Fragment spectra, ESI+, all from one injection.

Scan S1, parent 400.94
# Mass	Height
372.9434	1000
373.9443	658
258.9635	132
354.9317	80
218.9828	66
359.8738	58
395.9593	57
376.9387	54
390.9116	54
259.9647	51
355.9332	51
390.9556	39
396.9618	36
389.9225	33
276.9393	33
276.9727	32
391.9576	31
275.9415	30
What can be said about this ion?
Likely inorganic or metal-containing ion. (p = 0.80). RT 2.3 min.

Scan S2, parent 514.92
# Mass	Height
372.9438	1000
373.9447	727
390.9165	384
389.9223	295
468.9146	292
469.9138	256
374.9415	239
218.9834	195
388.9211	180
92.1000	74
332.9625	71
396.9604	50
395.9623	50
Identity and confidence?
Likely inorganic or metal-containing ion. (p = 0.80). RT 2.3 min.

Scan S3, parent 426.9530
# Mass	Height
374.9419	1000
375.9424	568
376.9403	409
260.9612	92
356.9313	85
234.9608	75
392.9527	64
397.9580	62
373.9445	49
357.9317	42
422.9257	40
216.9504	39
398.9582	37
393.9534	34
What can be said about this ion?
Likely inorganic or metal-containing ion. (p = 0.80). RT 2.3 min.

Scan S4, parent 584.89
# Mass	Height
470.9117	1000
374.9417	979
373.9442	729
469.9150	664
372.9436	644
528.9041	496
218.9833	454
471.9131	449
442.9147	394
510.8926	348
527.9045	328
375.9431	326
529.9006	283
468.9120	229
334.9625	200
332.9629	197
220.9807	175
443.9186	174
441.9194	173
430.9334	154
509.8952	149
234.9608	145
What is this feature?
Likely inorganic or metal-containing ion. (p = 0.80). RT 2.3 min.

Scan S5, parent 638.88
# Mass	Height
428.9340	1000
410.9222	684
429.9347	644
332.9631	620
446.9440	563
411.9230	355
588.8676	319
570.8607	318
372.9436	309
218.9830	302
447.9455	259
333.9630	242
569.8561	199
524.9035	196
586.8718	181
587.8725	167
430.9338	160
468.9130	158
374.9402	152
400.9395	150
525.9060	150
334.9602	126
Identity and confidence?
Likely inorganic or metal-containing ion. (p = 0.80). RT 2.3 min.

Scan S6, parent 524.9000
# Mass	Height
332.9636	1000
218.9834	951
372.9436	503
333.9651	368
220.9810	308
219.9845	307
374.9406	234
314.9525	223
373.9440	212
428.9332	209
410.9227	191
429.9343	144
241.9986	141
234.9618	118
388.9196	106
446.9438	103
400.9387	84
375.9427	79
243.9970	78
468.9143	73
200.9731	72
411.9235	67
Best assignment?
Likely inorganic or metal-containing ion. (p = 0.80). RT 2.3 min.

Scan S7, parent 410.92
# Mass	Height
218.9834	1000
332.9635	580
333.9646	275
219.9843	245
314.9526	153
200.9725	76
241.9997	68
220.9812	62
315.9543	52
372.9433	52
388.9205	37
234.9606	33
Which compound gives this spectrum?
Likely inorganic or metal-containing ion. (p = 0.80). RT 2.3 min.

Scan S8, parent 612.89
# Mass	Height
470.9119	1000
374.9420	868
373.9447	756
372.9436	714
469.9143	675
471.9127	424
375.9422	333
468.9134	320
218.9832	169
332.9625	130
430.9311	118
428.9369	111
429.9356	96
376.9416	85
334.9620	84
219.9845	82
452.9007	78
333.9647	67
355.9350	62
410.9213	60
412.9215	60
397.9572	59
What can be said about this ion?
Likely inorganic or metal-containing ion. (p = 0.80). RT 2.3 min.

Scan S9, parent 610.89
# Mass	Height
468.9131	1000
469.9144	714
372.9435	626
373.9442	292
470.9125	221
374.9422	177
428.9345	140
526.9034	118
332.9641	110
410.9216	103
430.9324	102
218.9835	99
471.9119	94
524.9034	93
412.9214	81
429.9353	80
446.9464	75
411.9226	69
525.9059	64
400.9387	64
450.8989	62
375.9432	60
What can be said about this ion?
Likely inorganic or metal-containing ion. (p = 0.80). RT 2.3 min.

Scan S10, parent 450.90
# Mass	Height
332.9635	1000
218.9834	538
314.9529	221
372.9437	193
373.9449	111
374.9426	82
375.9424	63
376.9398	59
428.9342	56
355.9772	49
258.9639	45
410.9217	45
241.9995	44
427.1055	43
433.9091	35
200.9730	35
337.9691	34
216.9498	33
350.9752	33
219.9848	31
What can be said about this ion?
Likely inorganic or metal-containing ion. (p = 0.80). RT 2.3 min.

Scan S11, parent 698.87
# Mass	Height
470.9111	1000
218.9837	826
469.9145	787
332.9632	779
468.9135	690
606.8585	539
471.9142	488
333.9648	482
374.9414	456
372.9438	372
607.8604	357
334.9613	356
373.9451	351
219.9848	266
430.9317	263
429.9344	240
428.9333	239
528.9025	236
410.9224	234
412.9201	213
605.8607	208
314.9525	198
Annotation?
Likely inorganic or metal-containing ion. (p = 0.80). RT 2.4 min.

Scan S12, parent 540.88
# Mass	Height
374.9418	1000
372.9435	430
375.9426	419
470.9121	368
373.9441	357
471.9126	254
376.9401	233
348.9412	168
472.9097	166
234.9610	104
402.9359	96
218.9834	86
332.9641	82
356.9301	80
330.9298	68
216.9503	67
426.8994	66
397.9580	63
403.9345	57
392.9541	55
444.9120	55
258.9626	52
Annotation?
Likely inorganic or metal-containing ion. (p = 0.80). RT 2.4 min.

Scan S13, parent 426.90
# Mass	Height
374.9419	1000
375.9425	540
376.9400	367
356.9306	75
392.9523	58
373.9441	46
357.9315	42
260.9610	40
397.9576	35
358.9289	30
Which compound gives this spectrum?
Likely inorganic or metal-containing ion. (p = 0.80). RT 2.4 min.

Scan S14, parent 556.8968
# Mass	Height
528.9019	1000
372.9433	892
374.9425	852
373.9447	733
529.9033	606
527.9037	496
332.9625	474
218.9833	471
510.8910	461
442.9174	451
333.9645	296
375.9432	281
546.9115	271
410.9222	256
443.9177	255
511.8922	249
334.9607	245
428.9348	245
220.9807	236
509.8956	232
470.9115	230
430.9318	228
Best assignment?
Likely inorganic or metal-containing ion. (p = 0.65). RT 2.4 min.

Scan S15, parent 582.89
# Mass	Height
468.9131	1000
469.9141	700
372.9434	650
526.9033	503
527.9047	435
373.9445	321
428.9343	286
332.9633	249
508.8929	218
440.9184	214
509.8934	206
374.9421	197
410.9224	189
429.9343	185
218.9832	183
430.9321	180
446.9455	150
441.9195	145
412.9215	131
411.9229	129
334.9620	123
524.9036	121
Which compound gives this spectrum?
Likely inorganic or metal-containing ion. (p = 0.80). RT 2.5 min.

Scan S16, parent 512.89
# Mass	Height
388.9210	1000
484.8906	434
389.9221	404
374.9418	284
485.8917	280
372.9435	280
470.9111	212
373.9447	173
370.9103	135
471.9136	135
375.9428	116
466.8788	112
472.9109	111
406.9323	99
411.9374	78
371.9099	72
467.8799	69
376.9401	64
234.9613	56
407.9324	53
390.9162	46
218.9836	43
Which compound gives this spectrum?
Likely inorganic or metal-containing ion. (p = 0.80). RT 2.6 min.

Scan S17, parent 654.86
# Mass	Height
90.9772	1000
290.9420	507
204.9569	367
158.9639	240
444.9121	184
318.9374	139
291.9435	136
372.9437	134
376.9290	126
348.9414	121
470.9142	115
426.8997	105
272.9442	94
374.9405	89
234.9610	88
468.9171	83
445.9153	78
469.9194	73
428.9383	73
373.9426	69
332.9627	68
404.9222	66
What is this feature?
Likely inorganic or metal-containing ion. (p = 0.65). RT 2.6 min.

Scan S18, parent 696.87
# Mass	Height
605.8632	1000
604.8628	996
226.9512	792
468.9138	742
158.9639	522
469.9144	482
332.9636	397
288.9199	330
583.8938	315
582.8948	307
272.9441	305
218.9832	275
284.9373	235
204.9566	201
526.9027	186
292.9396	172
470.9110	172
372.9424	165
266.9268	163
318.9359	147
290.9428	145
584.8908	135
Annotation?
Likely inorganic or metal-containing ion. (p = 0.65). RT 2.6 min.

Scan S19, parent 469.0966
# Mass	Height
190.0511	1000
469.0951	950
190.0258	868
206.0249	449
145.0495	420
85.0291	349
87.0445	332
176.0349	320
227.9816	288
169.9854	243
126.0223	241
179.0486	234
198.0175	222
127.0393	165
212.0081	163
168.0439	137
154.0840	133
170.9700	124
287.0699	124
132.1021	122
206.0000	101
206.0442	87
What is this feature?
Fragments with one fitting formula: 132.1021 C6H14NO2+, 127.0393 C6H7O3+, 87.0445 C4H7O2+, 85.0291 C4H5O2+. No formula scored well. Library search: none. RT 2.9 min.

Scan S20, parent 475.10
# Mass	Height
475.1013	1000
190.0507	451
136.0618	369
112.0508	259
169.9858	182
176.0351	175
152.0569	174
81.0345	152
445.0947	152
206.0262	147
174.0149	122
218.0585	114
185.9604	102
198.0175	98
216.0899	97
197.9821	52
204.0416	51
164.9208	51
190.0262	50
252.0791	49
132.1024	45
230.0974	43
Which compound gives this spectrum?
Fragments with one fitting formula: 136.0618 C5H6N5+, 132.1024 C6H14NO2+, 112.0508 C4H6N3O+. Commonly read as 136.0618 (protonated adenine), though other structures fit. No formula scored well. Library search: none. RT 3.1 min.

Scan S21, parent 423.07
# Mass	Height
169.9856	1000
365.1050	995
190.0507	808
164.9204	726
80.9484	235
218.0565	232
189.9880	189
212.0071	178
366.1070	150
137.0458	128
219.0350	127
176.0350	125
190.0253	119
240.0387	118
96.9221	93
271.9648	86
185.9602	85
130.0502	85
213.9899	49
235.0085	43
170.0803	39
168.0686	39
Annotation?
Fragments with one fitting formula: 137.0458 C5H5N4O+, 130.0502 C5H8NO3+. No formula scored well. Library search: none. RT 3.1 min.

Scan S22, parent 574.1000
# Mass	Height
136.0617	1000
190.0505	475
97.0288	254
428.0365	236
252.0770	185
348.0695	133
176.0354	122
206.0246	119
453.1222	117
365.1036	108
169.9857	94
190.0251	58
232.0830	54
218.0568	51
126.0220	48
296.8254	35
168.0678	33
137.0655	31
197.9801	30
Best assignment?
Fragments with one fitting formula: 136.0617 C5H6N5+, 97.0288 C5H5O2+. Commonly read as 136.0617 (protonated adenine), though other structures fit. No formula scored well. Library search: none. RT 3.2 min.

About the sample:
Organism: Theonella swinhoei
Instrument: Q Exactive
Preparation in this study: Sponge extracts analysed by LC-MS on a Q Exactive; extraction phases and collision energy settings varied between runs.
Material: sponge tissue
Study: Theonella swinhoei (white chemotype)
MassIVE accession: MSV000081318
